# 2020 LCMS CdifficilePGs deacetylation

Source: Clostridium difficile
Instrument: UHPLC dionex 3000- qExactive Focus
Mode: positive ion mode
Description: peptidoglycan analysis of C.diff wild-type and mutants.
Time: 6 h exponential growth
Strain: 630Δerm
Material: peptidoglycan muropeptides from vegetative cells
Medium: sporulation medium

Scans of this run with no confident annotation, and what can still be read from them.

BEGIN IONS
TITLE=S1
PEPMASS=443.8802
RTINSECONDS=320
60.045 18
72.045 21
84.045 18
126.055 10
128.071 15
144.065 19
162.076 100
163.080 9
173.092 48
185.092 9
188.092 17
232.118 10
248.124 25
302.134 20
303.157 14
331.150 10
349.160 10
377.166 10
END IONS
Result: Fragments with one fitting formula: 173.092 C7H13N2O3+, 144.065 C6H10NO3+, 128.071 C6H10NO2+, 126.055 C6H8NO2+, 84.045 C4H6NO+, 72.045 C3H6NO+, 60.045 C2H6NO+. Often a marker: 84.045 (glutamate or glutamine fragment); isomers are possible.

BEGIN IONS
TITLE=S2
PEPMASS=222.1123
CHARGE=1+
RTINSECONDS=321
82.066 34 C5H8N+
94.066 5 C6H8N+
95.050 6 C6H7O+
110.060 50 C6H8NO+
111.064 5
113.060 20 C6H9O2+
126.074 5
138.055 82 C7H8NO2+ (C5H8O lost)
139.058 7
148.112 58 C10H14N+ (C2H2O3 lost)
149.116 9
166.050 4 C8H8NO3+ (C4H8 lost)
176.107 20 C11H14NO+ (CH2O2 lost)
177.111 4
194.118 100 C11H16NO2+ (CO lost)
195.121 17
204.102 6 C12H14NO2+ (H2O lost)
222.112 23 C12H16NO3+ precursor
END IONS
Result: C12H16NO3+; most likely C12H15NO3 as [M+H]+. No structure assigned.

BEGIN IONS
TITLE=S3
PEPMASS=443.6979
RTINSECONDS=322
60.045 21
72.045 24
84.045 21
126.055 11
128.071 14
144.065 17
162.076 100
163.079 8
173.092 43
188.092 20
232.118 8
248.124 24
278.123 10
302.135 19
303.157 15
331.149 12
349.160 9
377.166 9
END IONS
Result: Fragments with one fitting formula: 173.092 C7H13N2O3+, 144.065 C6H10NO3+, 126.055 C6H8NO2+, 84.045 C4H6NO+, 72.045 C3H6NO+, 60.045 C2H6NO+. Often a marker: 84.045 (glutamate or glutamine fragment); isomers are possible.

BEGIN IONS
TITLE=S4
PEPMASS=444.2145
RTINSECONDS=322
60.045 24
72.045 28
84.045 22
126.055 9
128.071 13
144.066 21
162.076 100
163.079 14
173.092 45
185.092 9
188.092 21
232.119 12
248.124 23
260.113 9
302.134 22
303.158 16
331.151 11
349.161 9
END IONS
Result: Fragments with one fitting formula: 173.092 C7H13N2O3+, 144.066 C6H10NO3+, 128.071 C6H10NO2+, 84.045 C4H6NO+, 72.045 C3H6NO+, 60.045 C2H6NO+. Often a marker: 84.045 (glutamate or glutamine fragment); isomers are possible.

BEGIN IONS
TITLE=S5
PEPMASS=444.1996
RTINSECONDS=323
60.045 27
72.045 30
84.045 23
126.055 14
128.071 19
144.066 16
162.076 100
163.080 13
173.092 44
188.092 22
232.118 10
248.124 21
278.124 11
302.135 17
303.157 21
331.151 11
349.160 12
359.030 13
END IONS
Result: Probably not a sample metabolite as such: magnesium adduct ion, MgC18H32N2O9+.

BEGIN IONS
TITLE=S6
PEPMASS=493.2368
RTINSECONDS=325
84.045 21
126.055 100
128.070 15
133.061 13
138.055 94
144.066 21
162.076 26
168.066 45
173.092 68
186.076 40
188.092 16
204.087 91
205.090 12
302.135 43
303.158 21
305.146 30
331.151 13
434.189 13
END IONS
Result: Fragments with one fitting formula: 173.092 C7H13N2O3+, 144.066 C6H10NO3+, 126.055 C6H8NO2+, 84.045 C4H6NO+. Often a marker: 84.045 (glutamate or glutamine fragment); isomers are possible.

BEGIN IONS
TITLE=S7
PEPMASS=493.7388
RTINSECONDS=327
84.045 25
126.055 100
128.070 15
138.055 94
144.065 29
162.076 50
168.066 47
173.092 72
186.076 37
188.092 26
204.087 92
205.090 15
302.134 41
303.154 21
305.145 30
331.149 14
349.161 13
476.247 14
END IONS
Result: Fragments with one fitting formula: 173.092 C7H13N2O3+, 144.065 C6H10NO3+, 126.055 C6H8NO2+, 84.045 C4H6NO+. Often a marker: 84.045 (glutamate or glutamine fragment); isomers are possible.

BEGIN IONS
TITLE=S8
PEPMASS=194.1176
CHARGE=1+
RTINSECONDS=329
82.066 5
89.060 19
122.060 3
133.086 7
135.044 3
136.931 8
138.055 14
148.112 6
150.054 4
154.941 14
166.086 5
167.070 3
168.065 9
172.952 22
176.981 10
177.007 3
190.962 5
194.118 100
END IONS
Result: C11H16NO2+; most likely C11H15NO2 as [M+H]+. No structure assigned.

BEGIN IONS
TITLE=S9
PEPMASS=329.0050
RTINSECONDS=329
60.045 79 C2H6NO+
69.034 20 C4H5O+
72.045 73 C3H6NO+
84.045 58 C4H6NO+
85.029 21 C4H5O2+
98.061 19 C5H8NO+
98.985 100 C2H4KO2+
111.044 24 C6H7O2+
126.055 17 C6H8NO2+
128.071 20 C6H10NO2+
144.066 30 C6H10NO3+
162.076 65 C6H12NO4+
174.992 17
175.119 58
188.092 96 C8H14NO4+
232.118 40
303.156 32
312.885 21
END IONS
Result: C10H14KN2O4S2+; most likely C10H14N2O4S2 as [M+K]+. No structure assigned. Likely class: Benzene and substituted derivatives. A better scan would help confirm this.

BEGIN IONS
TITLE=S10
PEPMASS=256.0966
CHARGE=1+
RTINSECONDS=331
57.071 5
71.086 4
85.102 4
176.962 4
182.097 51 C13H12N+ (C2H2O3 lost)
183.100 11
192.066 6 C10H10NO3+ (C5H4 lost)
210.092 38 C14H12NO+ (CH2O2 lost)
211.095 8
212.091 6
228.102 100 C14H14NO2+ (CO lost)
229.105 23
238.938 6
END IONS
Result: Ion formula probably C15H14NO3+.

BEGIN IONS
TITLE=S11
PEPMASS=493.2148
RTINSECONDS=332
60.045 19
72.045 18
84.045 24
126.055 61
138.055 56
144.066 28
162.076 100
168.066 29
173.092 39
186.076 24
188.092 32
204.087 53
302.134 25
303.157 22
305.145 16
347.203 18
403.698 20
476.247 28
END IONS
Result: Fragments with one fitting formula: 173.092 C7H13N2O3+, 144.066 C6H10NO3+, 126.055 C6H8NO2+, 84.045 C4H6NO+, 72.045 C3H6NO+, 60.045 C2H6NO+. Often a marker: 84.045 (glutamate or glutamine fragment); isomers are possible.

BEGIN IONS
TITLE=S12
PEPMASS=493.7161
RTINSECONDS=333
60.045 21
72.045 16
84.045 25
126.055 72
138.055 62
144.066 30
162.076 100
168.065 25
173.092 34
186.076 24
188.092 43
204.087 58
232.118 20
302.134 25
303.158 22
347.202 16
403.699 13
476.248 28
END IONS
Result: Fragments with one fitting formula: 173.092 C7H13N2O3+, 144.066 C6H10NO3+, 126.055 C6H8NO2+, 84.045 C4H6NO+, 72.045 C3H6NO+, 60.045 C2H6NO+. Often a marker: 84.045 (glutamate or glutamine fragment); isomers are possible.

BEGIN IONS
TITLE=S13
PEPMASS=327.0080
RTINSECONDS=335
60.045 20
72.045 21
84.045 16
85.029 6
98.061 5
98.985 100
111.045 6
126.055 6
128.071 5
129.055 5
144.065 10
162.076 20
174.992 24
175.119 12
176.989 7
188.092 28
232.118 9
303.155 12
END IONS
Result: Fragments with one fitting formula: 126.055 C6H8NO2+, 111.045 C6H7O2+, 98.061 C5H8NO+, 85.029 C4H5O2+, 84.045 C4H6NO+, 72.045 C3H6NO+, 60.045 C2H6NO+. Often a marker: 84.045 (glutamate or glutamine fragment); isomers are possible.

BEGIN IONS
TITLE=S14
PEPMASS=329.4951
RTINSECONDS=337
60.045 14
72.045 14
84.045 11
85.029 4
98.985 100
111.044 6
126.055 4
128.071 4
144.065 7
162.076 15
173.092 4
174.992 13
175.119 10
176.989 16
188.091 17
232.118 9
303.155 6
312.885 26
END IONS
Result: Fragments with one fitting formula: 111.044 C6H7O2+, 84.045 C4H6NO+, 72.045 C3H6NO+, 60.045 C2H6NO+.

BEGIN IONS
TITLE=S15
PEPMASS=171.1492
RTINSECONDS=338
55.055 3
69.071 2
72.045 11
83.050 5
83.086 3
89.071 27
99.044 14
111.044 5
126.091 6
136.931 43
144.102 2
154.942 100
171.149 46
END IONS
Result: Fragments with one fitting formula: 126.091 C7H12NO+, 89.071 C3H9N2O+, 83.050 C5H7O+, 72.045 C3H6NO+.
